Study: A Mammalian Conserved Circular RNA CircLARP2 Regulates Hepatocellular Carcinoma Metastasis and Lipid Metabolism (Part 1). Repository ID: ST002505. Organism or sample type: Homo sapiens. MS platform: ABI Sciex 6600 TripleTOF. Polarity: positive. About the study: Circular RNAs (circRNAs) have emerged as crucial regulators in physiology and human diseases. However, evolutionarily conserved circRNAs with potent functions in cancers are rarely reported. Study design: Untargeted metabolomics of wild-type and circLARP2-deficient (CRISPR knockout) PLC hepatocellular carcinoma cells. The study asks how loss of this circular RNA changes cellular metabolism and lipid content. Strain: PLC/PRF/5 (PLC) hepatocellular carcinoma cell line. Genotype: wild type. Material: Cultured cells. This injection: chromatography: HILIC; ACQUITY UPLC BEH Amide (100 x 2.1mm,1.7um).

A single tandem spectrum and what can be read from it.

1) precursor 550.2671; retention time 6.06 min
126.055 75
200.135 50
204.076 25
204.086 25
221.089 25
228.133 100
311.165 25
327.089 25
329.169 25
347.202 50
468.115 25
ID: Ion C22H40N5O11+, likely [M+H]+ of C22H39N5O11; structure open. A better scan would help confirm this. The spectrum may be mixed.
Peaks:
m/z 126.055 C6H8NO2+
m/z 204.076 C10H10N3O2+
m/z 221.089 C6H13N4O5+
m/z 228.133 C10H18N3O3+
m/z 327.089 C11H19O11+
